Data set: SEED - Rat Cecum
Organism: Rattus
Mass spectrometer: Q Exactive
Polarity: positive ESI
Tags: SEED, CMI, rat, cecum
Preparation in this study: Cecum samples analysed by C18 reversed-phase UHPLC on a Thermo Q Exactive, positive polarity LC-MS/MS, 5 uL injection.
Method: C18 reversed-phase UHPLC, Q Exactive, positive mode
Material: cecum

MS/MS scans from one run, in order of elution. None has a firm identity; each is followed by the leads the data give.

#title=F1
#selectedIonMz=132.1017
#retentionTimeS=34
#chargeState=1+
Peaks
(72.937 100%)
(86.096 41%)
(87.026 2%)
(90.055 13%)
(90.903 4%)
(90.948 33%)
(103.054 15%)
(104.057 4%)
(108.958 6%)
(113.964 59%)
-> Ion C6H14NO2+, likely [M+H]+ of C6H13NO2; structure open. Much of the strong signal is not assigned to this ion.

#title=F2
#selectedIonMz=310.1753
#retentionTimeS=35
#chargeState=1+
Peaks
(70.065 100%) [C4H8N+]
(84.081 6%) [C5H10N+]
(98.060 6%) [C5H8NO+]
(116.071 21%) [C5H10NO2+]
(123.044 6%) [C7H7O2+]
(126.055 24%) [C6H8NO2+]
(136.076 24%) [C8H10NO+]
(165.055 34%) [C9H9O3+]
(167.117 6%) [C9H15N2O+]
(182.081 13%) [C9H12NO3+]
(195.113 9%) [C10H15N2O2+]
(199.873 6%)
(213.123 99%) [C10H17N2O3+]
(214.127 5%)
(310.176 46%) [precursor]
-> [M+H]+ of C15H23N3O4; probably Pro-Pro-Pro, O=C(O)C1CCCN1C(=O)C1CCCN1C(=O)C1CCCN1 or a near isomer.
Ranked candidates for C15H23N3O4 [M+H]+: Pro-Pro-Pro, O=C(O)C1CCCN1C(=O)C1CCCN1C(=O)C1CCCN1 0.74; something else 0.26

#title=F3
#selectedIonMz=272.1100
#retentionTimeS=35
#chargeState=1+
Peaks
(70.065 15%) [C4H8N+]
(86.097 28%) [C5H12N+]
(159.027 13%)
(175.119 14%)
(213.123 7%)
(272.109 100%) [precursor]
-> Ion formula probably C10H19NNaO6+. This ion alone may not settle the call.
